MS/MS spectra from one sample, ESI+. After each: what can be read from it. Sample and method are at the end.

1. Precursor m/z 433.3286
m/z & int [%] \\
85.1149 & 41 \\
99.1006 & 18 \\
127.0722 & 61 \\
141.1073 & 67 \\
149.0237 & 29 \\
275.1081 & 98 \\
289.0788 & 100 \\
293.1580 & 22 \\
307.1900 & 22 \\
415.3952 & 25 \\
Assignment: The ion is C27H45O4+. A better scan would help confirm this. Some main peaks are unassigned, so the spectrum may be mixed. RT = 2711 s

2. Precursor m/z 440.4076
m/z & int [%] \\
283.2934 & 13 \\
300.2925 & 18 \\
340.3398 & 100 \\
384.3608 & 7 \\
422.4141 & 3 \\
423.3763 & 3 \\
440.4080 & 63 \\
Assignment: Best ion formula, uncertain: C27H54NO3+. Some main peaks are unassigned, so the spectrum may be mixed. RT = 2726 s

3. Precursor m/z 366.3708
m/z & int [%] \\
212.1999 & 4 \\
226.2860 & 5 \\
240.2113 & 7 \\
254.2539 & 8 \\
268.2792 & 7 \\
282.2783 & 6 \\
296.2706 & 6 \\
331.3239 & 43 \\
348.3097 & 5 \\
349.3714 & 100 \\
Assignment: The ion is C24H48NO+. A better scan would help confirm this. RT = 2733 s

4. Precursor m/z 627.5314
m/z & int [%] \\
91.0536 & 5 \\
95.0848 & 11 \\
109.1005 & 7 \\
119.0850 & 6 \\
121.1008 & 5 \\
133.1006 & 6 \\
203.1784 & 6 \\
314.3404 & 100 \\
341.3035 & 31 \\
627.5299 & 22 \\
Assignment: Best ion formula, uncertain: C41H71O4+. Some main peaks are unassigned, so the spectrum may be mixed. RT = 2733 s

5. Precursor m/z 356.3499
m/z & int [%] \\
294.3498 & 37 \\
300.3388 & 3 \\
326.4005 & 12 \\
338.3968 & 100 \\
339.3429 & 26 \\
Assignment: Best ion formula, uncertain: C22H46NO2+. Some main peaks are unassigned, so the spectrum may be mixed. RT = 2737 s

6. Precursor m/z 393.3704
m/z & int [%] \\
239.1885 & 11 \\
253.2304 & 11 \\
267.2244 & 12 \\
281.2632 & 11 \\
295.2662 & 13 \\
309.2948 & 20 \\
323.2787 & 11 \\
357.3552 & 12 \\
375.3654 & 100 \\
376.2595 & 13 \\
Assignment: Best ion formula, uncertain: C26H49O2+. Some main peaks are unassigned, so the spectrum may be mixed. RT = 2742 s

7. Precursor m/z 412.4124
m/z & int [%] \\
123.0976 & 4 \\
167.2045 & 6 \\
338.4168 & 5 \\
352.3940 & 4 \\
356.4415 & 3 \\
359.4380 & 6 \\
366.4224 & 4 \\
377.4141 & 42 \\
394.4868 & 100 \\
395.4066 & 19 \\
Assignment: Best ion formula, uncertain: C26H54NO2+. Some main peaks are unassigned, so the spectrum may be mixed. RT = 2750 s

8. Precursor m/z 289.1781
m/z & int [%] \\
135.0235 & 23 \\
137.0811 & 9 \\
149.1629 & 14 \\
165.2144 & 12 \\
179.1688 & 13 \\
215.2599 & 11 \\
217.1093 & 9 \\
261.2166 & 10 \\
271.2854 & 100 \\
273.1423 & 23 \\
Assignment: Best ion formula, uncertain: C18H25O3+. A better scan would help confirm this. Some main peaks are unassigned, so the spectrum may be mixed. RT = 2755 s

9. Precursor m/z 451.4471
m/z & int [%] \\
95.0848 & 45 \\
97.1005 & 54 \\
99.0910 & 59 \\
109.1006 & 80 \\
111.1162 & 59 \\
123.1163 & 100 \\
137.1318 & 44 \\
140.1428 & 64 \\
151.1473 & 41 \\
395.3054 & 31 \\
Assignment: Small ions: 151.1473 C11H19+, 140.1428 C9H18N+, 137.1318 C10H17+, 123.1163 C9H15+, 111.1162 C8H15+, 109.1006 C8H13+, 99.0910 C5H11N2+, 97.1005 C7H13+, 95.0848 C7H11+. RT = 2756 s

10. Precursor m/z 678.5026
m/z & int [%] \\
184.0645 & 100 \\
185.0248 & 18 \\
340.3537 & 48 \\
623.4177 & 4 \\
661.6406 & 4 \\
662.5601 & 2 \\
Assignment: Best ion formula, uncertain: C36H73NO8P+. Estimated probability 0.66. RT = 2762 s

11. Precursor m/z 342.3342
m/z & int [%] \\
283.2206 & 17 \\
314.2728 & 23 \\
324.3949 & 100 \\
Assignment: Best ion formula, uncertain: C21H44NO2+. RT = 2769 s

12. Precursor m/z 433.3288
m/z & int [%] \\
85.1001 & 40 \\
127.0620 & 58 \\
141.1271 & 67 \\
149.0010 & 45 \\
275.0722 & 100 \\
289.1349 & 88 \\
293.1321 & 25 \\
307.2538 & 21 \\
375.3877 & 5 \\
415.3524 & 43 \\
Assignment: Best ion formula, uncertain: C27H45O4+. Some main peaks are unassigned, so the spectrum may be mixed. RT = 2775 s

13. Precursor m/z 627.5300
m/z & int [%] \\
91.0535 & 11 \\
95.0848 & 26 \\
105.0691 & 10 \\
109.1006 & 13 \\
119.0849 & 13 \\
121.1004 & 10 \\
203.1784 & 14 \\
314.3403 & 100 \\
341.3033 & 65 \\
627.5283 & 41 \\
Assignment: Best ion formula, uncertain: C41H71O4+. Estimated probability 0.51. RT = 2795 s.
Assigned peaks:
m/z 91.0535 C7H7+
m/z 95.0848 C7H11+
m/z 105.0691 C8H9+
m/z 109.1006 C8H13+
m/z 119.0849 C9H11+
m/z 121.1004 C9H13+
m/z 203.1784 C15H23+
m/z 341.3033 C21H41O3+
m/z 627.5283 C41H71O4+ (precursor)

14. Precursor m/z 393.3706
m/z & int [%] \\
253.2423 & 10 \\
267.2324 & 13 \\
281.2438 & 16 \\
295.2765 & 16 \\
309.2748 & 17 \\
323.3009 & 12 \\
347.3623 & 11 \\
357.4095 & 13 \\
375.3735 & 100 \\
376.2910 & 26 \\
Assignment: Best ion formula, uncertain: C26H49O2+. A better scan would help confirm this. Some main peaks are unassigned, so the spectrum may be mixed. RT = 2805 s

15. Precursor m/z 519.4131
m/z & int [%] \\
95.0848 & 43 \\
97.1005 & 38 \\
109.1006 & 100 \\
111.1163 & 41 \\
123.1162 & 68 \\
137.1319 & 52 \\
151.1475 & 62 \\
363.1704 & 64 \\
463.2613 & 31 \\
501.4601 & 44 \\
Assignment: Small ions: 151.1475 C11H19+, 137.1319 C10H17+, 123.1162 C9H15+, 111.1163 C8H15+, 109.1006 C8H13+, 97.1005 C7H13+, 95.0848 C7H11+. RT = 2805 s

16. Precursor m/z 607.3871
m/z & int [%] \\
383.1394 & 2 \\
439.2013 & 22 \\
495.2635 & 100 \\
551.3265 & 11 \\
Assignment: C38H56O4P+; most likely C38H55O4P as [M+H]+. No structure assigned. Class: Organic phosphoric acids and derivatives. Estimated probability 0.88. RT = 2812 s.
Structure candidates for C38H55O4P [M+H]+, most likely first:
CC(C)(C)c1ccc(OP(=O)(Oc2ccc(C(C)(C)C)cc2C(C)(C)C)Oc2ccc(C(C)(C)C)cc2C(C)(C)C)cc1 (in silico): 0.16
(2-tert-butylphenyl) bis(2,4-ditert-butylphenyl) phosphate, CC(C)(C)c1ccc(OP(=O)(Oc2ccccc2C(C)(C)C)Oc2ccc(C(C)(C)C)cc2C(C)(C)C)c(C(C)(C)C)c1: 0.04
something else: 0.80
Assigned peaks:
m/z 439.2013 C26H32O4P+
m/z 495.2635 C30H40O4P+
m/z 551.3265 C34H48O4P+ loss of C4H8

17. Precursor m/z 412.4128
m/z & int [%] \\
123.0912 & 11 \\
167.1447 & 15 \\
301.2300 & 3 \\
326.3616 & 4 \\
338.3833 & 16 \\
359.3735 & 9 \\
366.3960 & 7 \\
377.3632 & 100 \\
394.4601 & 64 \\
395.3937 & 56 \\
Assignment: Best ion formula, uncertain: C26H54NO2+. Some main peaks are unassigned, so the spectrum may be mixed. RT = 2818 s

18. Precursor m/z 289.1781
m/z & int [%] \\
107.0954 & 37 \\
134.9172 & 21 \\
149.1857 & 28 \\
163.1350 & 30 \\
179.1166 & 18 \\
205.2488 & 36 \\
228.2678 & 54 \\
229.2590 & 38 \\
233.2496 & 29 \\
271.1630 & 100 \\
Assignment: Best ion formula, uncertain: C18H25O3+. Some main peaks are unassigned, so the spectrum may be mixed. RT = 2820 s

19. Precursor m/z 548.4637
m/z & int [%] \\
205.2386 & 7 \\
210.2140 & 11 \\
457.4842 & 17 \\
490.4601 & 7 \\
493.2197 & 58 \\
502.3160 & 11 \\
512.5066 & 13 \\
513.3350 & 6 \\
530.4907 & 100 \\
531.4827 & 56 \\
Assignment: Best ion formula, uncertain: C34H62NO4+. A better scan would help confirm this. Some main peaks are unassigned, so the spectrum may be mixed. RT = 2827 s

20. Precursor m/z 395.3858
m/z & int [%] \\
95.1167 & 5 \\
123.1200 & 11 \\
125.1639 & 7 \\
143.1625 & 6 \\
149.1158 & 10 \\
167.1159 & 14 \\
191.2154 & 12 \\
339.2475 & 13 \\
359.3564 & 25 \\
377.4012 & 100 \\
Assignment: The ion is C26H51O2+. A better scan would help confirm this. Some main peaks are unassigned, so the spectrum may be mixed. RT = 2830 s

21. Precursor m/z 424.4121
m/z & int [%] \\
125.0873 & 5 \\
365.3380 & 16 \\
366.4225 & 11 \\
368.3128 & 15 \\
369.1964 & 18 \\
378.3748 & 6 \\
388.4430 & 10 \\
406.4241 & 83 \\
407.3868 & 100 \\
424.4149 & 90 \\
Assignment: Best ion formula, uncertain: C27H54NO2+. RT = 2838 s

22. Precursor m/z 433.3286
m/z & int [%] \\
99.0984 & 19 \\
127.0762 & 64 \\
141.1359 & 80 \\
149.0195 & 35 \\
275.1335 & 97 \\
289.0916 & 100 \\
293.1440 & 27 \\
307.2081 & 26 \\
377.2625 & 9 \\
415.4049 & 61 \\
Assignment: The ion is C27H45O4+. A better scan would help confirm this. Some main peaks are unassigned, so the spectrum may be mixed. RT = 2839 s

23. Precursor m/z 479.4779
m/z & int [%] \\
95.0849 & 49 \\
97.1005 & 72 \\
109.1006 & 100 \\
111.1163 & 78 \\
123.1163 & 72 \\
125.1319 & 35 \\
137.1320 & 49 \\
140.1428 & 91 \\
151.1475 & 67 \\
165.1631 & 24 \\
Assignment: Small ions: 165.1631 C12H21+, 151.1475 C11H19+, 140.1428 C9H18N+, 137.1320 C10H17+, 125.1319 C9H17+, 123.1163 C9H15+, 111.1163 C8H15+, 109.1006 C8H13+, 97.1005 C7H13+, 95.0849 C7H11+. RT = 2842 s

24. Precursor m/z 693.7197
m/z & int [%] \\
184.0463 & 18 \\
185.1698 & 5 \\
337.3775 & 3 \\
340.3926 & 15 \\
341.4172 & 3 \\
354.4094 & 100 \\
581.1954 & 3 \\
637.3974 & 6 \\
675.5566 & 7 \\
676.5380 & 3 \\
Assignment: Formula candidates: C45H93N2O2+ 0.44. RT = 2857 s

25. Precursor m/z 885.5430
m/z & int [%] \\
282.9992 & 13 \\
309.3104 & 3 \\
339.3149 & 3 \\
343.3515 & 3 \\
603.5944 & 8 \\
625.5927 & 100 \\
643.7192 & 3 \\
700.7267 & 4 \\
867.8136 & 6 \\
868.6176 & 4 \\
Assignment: The ion is C47H82O13P+. A better scan would help confirm this. RT = 2858 s

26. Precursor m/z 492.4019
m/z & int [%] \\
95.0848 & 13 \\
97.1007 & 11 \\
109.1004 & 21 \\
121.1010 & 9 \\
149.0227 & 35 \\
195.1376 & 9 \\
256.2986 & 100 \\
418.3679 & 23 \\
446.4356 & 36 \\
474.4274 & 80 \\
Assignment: Best ion formula, uncertain: C30H54NO4+. The call may need more than this one scan. Estimated probability 0.65. RT = 2862 s.
Assigned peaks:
m/z 95.0848 C7H11+
m/z 97.1007 C7H13+
m/z 109.1004 C8H13+
m/z 121.1010 C9H13+
m/z 149.0227 C8H5O3+
m/z 195.1376 C12H19O2+
m/z 256.2986 C17H38N+
m/z 418.3679 C27H48NO2+ loss of C3H6O2

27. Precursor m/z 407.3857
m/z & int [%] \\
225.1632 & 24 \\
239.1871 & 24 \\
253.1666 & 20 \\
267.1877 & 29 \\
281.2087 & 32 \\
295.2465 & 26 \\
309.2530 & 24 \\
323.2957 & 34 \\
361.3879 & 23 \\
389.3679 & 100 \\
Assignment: Best ion formula, uncertain: C27H51O2+. A better scan would help confirm this. Some main peaks are unassigned, so the spectrum may be mixed. RT = 2868 s

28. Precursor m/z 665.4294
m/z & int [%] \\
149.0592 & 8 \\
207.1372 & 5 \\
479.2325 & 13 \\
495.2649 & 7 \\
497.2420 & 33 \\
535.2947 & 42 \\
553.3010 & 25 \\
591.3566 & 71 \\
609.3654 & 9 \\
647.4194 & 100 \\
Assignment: Formula candidates: C43H57N2O4+ 0.18. Mass differences fit H2O to 647.4194. RT = 2868 s

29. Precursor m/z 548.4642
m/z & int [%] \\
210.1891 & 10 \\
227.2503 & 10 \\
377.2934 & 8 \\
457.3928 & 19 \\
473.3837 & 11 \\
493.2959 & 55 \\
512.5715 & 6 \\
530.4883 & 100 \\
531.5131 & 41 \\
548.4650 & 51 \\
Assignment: Best ion formula, uncertain: C34H62NO4+. A better scan would help confirm this. Some main peaks are unassigned, so the spectrum may be mixed. RT = 2893 s

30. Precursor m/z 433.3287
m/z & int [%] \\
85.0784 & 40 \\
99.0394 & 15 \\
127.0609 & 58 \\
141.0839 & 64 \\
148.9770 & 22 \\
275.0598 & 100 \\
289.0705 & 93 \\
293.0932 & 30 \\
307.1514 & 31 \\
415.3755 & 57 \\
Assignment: The ion is C27H45O4+. A better scan would help confirm this. Some main peaks are unassigned, so the spectrum may be mixed. RT = 2904 s

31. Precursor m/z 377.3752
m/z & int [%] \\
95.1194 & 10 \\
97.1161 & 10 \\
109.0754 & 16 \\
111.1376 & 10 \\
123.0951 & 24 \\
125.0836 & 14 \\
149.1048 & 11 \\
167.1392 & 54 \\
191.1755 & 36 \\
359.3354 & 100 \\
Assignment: Best ion formula, uncertain: C26H49O+. A better scan would help confirm this. Some main peaks are unassigned, so the spectrum may be mixed. RT = 2905 s

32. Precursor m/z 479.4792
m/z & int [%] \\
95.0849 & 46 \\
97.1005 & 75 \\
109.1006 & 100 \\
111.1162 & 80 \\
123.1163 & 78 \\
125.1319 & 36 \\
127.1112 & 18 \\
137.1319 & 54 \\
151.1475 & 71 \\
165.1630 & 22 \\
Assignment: Best ion formula, uncertain: C32H63O2+. A better scan would help confirm this. Estimated probability 0.76. RT = 2908 s.
Assigned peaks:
m/z 95.0849 C7H11+
m/z 97.1005 C7H13+
m/z 109.1006 C8H13+
m/z 111.1162 C8H15+
m/z 123.1163 C9H15+
m/z 125.1319 C9H17+
m/z 127.1112 C8H15O+
m/z 137.1319 C10H17+
m/z 151.1475 C11H19+
m/z 165.1630 C12H21+

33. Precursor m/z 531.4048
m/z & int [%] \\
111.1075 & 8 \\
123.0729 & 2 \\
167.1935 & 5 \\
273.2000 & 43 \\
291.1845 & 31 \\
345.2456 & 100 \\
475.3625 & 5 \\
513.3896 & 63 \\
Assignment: Best ion formula, uncertain: C30H59O5S+. A better scan would help confirm this. RT = 2909 s

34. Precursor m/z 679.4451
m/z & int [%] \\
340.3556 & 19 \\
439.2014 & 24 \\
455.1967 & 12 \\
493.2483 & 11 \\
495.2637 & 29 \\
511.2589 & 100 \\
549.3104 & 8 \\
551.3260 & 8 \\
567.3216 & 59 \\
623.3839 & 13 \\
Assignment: Best ion formula, uncertain: C42H64O5P+. Estimated probability 0.53. RT = 2916 s.
Structure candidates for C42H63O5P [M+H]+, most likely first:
CC(C)(C)c1ccc(OP(=O)(Oc2ccc(C(C)(C)C)cc2C(C)(C)C)Oc2ccc(C(C)(C)CO)cc2C(C)(C)C)c(C(C)(C)C)c1 (in silico): 0.14
something else: 0.86
Assigned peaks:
m/z 439.2014 C26H32O4P+
m/z 455.1967 C26H32O5P+
m/z 493.2483 C30H38O4P+
m/z 495.2637 C30H40O4P+
m/z 511.2589 C30H40O5P+
m/z 549.3104 C34H46O4P+
m/z 551.3260 C34H48O4P+
m/z 567.3216 C34H48O5P+
m/z 623.3839 C38H56O5P+ loss of C4H8

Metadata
Organism: Homo sapiens
Mass spectrometer: LTQ Orbitrap Velos
Material: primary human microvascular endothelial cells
Time: 48 h
Treatment: icMERS-CoV infection
Extract: MPLEx chloroform phase (lipids)
Method: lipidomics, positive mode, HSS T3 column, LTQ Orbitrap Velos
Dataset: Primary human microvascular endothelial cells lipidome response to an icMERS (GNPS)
